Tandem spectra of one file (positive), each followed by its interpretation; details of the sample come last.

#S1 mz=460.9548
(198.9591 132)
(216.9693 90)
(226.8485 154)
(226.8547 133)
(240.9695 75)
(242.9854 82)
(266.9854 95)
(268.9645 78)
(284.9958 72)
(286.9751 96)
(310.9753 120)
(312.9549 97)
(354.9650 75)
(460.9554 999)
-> Likely inorganic or metal-containing ion. Collision energy 30.

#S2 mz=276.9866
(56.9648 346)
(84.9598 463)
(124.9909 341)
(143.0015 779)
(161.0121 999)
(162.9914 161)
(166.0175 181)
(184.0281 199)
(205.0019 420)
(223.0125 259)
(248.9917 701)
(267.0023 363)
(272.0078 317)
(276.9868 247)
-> Probably not a sample metabolite as such: calcium adduct ion, CaC7H9O9+. Collision energy 30.

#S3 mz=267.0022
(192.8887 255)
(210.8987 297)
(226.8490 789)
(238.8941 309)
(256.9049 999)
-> Likely inorganic or metal-containing ion. Collision energy 30.

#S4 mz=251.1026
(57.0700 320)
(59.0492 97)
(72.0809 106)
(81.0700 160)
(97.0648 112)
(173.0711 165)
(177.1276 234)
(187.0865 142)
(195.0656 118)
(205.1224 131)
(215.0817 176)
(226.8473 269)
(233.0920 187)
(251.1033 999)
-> Ion C12H15N2O4+, likely [M+H]+ of C12H14N2O4; structure open. Collision energy 30.
Candidates for C12H14N2O4 [M+H]+, with the chance of each: OCC(O)C(O)C(O)c1cnc2ccccc2n1 (0.05); 2-(furan-2-yl)-6-(2S,3S,4-trihydroxybutyl)pyrazine, OCC(O)C(O)Cc1cncc(-c2ccco2)n1 (0.04); 2-(furan-2-yl)-5-(2S,3S,4-trihydroxybutyl)pyrazine, OCC(O)C(O)Cc1cnc(-c2ccco2)cn1 (0.04); something else (0.87)
Assigned peaks: 251.1033 C12H15N2O4+ (precursor); 233.0920 C12H13N2O3+ (H2O lost); 215.0817 C12H11N2O2+ (2 H2O lost); 195.0656 C10H11O4+ (C2H4N2 lost); 187.0865 C11H11N2O+ (CH2O2 + H2O lost); 173.0711 C10H9N2O+ (C2H6O3 lost); 97.0648 C6H9O+; 81.0700 C6H9+; 72.0809 C4H10N+; 59.0492 C3H7O+; 57.0700 C4H9+

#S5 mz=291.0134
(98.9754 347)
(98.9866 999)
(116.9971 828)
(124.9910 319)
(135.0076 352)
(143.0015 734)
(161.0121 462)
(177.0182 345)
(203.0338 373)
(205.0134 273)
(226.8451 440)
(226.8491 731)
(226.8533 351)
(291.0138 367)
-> Probably not a sample metabolite as such: calcium adduct ion, CaC7H11N2O8+. Collision energy 30.

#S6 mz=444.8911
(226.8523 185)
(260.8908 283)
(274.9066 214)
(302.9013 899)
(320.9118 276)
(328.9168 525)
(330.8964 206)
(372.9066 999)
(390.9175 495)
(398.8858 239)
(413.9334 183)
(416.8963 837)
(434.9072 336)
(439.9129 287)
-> Tentative composition C15H11Br2O6+. Collision energy 30.

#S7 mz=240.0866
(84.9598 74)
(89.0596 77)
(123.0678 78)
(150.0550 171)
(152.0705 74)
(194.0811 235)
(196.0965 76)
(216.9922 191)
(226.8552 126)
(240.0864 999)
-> Tentative composition C11H14NO5+. Collision energy 30.
Assigned peaks: 240.0864 C11H14NO5+ (precursor); 196.0965 C10H14NO3+ (CO2 lost); 194.0811 C10H12NO3+ (CH2O2 lost); 152.0705 C8H10NO2+ (C3H4O3 lost); 150.0550 C8H8NO2+ (C3H6O3 lost); 123.0678 C7H9NO+•; 89.0596 C4H9O2+

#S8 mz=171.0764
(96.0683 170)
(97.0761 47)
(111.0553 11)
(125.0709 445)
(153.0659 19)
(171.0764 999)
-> [M+H]+ of C7H10N2O3; best candidate, uncertain: 1-methyl-5-imidazolelactic acid, Cn1cncc1CC(O)C(=O)O. Class: Azoles. Collision energy 30.
Candidates for C7H10N2O3 [M+H]+, with the chance of each: 1-methyl-5-imidazolelactic acid, Cn1cncc1CC(O)C(=O)O (0.56); 2-hydroxy-3-(1-methylimidazol-4-yl)propanoic acid, Cn1cnc(CC(O)C(=O)O)c1 (0.07); something else (0.37)
Assigned peaks: 171.0764 C7H11N2O3+ (precursor); 153.0659 C7H9N2O2+ (H2O lost); 125.0709 C6H9N2O+ (CH2O2 lost); 97.0761 C5H9N2+ (C2H2O3 lost)

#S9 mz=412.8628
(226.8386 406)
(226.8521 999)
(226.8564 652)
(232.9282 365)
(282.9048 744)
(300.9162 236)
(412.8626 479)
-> Likely inorganic or metal-containing ion. Collision energy 30.

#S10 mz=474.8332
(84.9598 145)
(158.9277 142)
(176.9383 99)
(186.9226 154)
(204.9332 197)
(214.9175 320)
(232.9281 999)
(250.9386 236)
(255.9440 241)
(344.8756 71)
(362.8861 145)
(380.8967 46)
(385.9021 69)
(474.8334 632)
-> Likely inorganic or metal-containing ion. Collision energy 30.

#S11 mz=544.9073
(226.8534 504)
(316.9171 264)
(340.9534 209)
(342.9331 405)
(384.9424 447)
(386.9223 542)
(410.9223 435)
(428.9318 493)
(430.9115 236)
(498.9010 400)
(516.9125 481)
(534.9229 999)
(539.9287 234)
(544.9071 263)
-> Likely inorganic or metal-containing ion. Collision energy 30.

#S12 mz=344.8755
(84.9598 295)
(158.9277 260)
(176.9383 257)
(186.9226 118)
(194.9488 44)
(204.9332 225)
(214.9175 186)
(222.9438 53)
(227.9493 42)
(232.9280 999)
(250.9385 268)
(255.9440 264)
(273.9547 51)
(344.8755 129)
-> Likely inorganic or metal-containing ion. Collision energy 30.

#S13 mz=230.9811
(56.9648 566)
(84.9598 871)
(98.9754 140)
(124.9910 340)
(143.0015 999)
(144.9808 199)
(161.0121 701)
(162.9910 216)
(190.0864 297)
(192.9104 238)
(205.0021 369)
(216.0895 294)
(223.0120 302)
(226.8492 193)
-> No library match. No formula scored well. Neutral losses: C3H2O3 to 144.9808. Collision energy 30.

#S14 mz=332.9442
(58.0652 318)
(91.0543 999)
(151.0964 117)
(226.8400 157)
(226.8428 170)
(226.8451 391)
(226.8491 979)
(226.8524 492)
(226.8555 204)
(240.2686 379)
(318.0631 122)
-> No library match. No formula scored well. By mass alone: 91.0543 C7H7+, 58.0652 C3H8N+. Possible markers: 91.0543 (benzyl or tropylium). Collision energy 30.

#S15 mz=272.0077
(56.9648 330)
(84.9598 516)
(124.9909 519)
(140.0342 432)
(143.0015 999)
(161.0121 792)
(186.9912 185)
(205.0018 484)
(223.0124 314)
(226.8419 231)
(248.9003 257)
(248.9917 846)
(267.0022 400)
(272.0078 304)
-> Probably not a sample metabolite as such: calcium adduct ion, CaC8H10NO7+. Collision energy 30.

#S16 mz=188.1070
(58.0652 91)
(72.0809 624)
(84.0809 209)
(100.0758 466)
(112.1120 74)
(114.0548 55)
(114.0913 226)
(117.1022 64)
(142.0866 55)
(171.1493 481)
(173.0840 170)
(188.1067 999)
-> Tentative composition C12H14NO+. Collision energy 30.
Assigned peaks: 188.1067 C12H14NO+ (precursor); 173.0840 C11H11NO+•; 100.0758 C5H10NO+ (C7H4 lost); 84.0809 C5H10N+; 72.0809 C4H10N+; 58.0652 C3H8N+

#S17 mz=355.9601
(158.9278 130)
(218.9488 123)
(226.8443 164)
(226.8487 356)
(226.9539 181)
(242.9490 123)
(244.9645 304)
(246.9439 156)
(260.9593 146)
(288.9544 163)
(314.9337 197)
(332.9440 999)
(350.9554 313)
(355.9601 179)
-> Likely inorganic or metal-containing ion. Collision energy 30.

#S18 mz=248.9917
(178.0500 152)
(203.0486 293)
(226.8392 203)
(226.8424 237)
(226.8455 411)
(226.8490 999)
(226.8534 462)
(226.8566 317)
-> Likely inorganic or metal-containing ion. Collision energy 30.

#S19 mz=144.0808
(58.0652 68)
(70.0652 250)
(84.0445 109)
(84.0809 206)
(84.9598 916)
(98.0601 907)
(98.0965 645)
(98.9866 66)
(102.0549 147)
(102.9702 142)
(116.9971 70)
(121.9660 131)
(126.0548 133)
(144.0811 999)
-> Tentative composition C10H10N+. Collision energy 30.

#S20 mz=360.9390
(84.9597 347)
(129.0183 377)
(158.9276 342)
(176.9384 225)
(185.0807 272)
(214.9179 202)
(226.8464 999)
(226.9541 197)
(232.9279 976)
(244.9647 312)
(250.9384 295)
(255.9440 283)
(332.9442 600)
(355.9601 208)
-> Likely inorganic or metal-containing ion. Collision energy 30.

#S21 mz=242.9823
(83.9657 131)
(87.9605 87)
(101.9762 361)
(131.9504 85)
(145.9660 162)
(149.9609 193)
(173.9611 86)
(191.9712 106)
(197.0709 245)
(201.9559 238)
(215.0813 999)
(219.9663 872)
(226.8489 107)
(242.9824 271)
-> Likely inorganic or metal-containing ion. Collision energy 30.

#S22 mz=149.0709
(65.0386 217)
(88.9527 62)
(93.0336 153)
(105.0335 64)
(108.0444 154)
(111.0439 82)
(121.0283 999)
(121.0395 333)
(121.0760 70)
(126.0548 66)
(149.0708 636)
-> Tentative composition C8H9N2O+. Collision energy 30.

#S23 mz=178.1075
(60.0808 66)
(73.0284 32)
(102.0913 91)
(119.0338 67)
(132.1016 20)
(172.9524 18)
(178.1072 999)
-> Ion C7H16NO4+, likely [M+H]+ of C7H15NO4; structure open. Collision energy 30.
Candidates for C7H15NO4 [M+H]+, with the chance of each: Anthopleurine, C[N+](C)(C)CC(O)C(O)C(=O)[O-] (0.40); something else (0.60)
Assigned peaks: 178.1072 C7H16NO4+ (precursor); 132.1016 C6H14NO2+ (CH2O2 lost); 119.0338 C4H7O4+ (C3H9N lost); 102.0913 C5H12NO+ (C2H4O3 lost); 73.0284 C3H5O2+; 60.0808 C3H10N+

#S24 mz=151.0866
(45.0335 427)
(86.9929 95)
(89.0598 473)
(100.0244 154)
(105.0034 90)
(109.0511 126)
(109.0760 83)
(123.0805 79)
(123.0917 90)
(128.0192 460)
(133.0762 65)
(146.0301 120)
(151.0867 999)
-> Tentative composition C8H11N2O+. Collision energy 30.

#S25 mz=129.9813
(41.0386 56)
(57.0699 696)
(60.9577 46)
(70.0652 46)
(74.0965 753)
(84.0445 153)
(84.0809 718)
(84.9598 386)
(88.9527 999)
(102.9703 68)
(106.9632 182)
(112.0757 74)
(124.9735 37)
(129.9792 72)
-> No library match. No formula scored well. Neutral losses: CH3NO to 84.9598. Collision energy 30.

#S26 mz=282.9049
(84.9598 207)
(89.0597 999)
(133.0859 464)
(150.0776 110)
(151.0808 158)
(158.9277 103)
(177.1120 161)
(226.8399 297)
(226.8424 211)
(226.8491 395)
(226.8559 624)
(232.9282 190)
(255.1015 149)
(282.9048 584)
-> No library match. No formula scored well. Collision energy 30.

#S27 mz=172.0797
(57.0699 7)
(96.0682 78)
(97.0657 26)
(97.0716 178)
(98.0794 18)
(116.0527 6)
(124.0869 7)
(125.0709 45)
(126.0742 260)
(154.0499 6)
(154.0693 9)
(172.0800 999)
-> Ion formula C7H11N2O3+; adduct and structure open. The selected precursor is its M+1 isotope peak. Collision energy 30.

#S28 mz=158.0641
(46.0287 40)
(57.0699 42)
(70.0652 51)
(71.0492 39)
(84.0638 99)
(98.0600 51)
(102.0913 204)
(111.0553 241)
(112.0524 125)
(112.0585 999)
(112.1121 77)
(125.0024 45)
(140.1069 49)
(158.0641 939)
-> Ion formula C6H9N2O3+; adduct and structure open. The selected precursor is its M+1 isotope peak. Collision energy 30.

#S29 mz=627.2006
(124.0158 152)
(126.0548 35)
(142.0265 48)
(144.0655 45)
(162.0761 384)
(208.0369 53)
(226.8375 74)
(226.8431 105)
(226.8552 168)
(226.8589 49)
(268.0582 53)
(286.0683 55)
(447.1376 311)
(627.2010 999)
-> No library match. No formula scored well. Neutral losses: C6H12O6 to 447.1376. By mass alone: 162.0761 C6H12NO4+, 144.0655 C6H10NO3+, 126.0548 C6H8NO2+. Collision energy 30.
